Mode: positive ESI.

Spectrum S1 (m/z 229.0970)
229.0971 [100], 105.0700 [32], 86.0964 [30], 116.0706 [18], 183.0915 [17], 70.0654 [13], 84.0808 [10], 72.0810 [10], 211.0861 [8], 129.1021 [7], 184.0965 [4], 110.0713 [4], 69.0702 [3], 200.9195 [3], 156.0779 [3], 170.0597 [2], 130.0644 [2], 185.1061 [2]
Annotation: The ion is C13H13N2O2+. It comes off at 1.3 min.

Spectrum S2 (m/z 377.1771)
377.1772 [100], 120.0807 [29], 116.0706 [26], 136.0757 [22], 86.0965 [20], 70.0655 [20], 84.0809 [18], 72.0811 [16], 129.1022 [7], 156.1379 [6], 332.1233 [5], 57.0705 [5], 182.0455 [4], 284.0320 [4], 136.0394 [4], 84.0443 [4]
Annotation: Low-mass fragments fit 136.0757 C8H10NO+, 129.1022 C6H13N2O+, 120.0807 C8H10N+, 116.0706 C5H10NO2+, 86.0965 C5H12N+, 84.0809 C5H10N+, 84.0443 C4H6NO+, 72.0811 C4H10N+, 70.0655 C4H8N+, 57.0705 C4H9+. Possible markers: 136.0757 (tyrosine immonium), 120.0807 (phenylalanine immonium), 86.0965 (leucine or isoleucine immonium). It comes off at 1.2 min.

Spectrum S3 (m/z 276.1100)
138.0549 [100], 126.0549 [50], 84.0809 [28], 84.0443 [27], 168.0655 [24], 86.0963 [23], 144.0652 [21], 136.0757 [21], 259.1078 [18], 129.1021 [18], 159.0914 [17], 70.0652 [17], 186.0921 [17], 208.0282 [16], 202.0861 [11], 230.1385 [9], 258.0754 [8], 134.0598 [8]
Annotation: Low-mass fragments fit 168.0655 C8H10NO3+, 159.0914 C10H11N2+, 144.0652 C6H10NO3+, 138.0549 C7H8NO2+, 136.0757 C8H10NO+, 126.0549 C6H8NO2+, 86.0963 C5H12N+, 84.0809 C5H10N+, 84.0443 C4H6NO+, 70.0652 C4H8N+. Possible markers: 159.0914 (tryptophan immonium), 136.0757 (tyrosine immonium), 84.0809 (lysine or pipecolate immonium). It comes off at 1.3 min.

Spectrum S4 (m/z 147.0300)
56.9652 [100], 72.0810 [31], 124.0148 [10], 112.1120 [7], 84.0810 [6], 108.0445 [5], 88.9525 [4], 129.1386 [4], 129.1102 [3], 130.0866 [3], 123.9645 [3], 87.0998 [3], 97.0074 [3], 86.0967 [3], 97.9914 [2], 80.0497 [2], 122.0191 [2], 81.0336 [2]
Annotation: Low-mass fragments fit 108.0445 C6H6NO+. It comes off at 1.4 min.

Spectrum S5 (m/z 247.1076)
156.0809 [100] = C11H10N+ loss of C2H5NO3, 188.0706 [78] = C11H10NO2+ loss of C2H5NO, 201.1597 [48], 146.0601 [39] = C9H8NO+, 60.0812 [33] = C3H10N+, 228.0656 [28], 230.0815 [26] = C13H12NO3+ loss of NH3, 174.0915 [24] = C11H12NO+ loss of C2H3NO2, 86.0965 [21], 145.1335 [20], 128.1072 [15], 144.0809 [15] = C10H10N+, 170.0600 [14] = C11H8NO+ loss of C2H7NO2, 131.1179 [14], 202.1631 [13], 184.0757 [11] = C12H10NO+ loss of CH5NO2, 142.1227 [11], 114.0913 [10]
Annotation: Likely formula C13H14N2O3 ([M+H]+, ion C13H15N2O3+). It comes off at 1.3 min.

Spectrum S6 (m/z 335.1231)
335.1230 [100] = C16H19N2O6+ precursor, 317.1137 [52] = C16H17N2O5+ loss of H2O, 86.0965 [37] = C5H12N+, 217.1373 [25], 84.0809 [23] = C5H10N+, 222.9923 [21], 180.9820 [18], 172.1152 [17], 72.0810 [16] = C4H10N+, 299.1039 [15] = C16H15N2O4+ loss of 2 H2O, 294.9774 [10], 252.9692 [10], 104.0529 [8], 70.0655 [8] = C4H8N+, 312.9884 [6], 142.0869 [5] = C7H12NO2+, 203.1372 [5], 208.9768 [5]
Annotation: Tentative composition C16H19N2O6+. This ion alone may not settle the call. It comes off at 1.3 min.

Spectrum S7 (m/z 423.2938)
223.1418 [100] = C10H20N2NaO2+, 84.0809 [13] = C5H10N+, 129.1022 [10] = C6H13N2O+, 136.0759 [10] = C8H10NO+, 86.0965 [9] = C5H12N+, 120.0806 [7] = C8H10N+, 224.1446 [6], 249.1591 [6], 166.0858 [3], 70.0653 [2], 129.0658 [2], 72.0811 [2], 240.0982 [2], 84.0447 [2], 110.0705 [1], 64.9254 [1], 224.9144 [1], 116.0704 [1]
Annotation: Tentative composition C20H40N4NaO4+. It comes off at 1.2 min.

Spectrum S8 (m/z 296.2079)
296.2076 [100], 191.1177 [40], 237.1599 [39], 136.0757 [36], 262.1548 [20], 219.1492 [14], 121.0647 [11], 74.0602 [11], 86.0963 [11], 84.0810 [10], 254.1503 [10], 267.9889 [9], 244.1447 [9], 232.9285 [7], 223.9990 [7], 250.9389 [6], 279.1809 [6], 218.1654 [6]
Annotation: Losses from the precursor: NH3 to 279.1809. Low-mass fragments fit 86.0963 C5H12N+, 84.0810 C5H10N+, 74.0602 C3H8NO+. Possible markers: 86.0963 (leucine or isoleucine immonium), 84.0810 (lysine or pipecolate immonium). It comes off at 1.4 min.

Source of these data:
Sample origin: Homo sapiens
Acquired on: Q Exactive
Preparation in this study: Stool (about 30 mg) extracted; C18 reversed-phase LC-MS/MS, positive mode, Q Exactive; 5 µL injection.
Clinical group: inflammatory bowel disease
Method: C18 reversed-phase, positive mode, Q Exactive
Material: feces
Dataset: SEED - Hyperbaric
Tags: stool
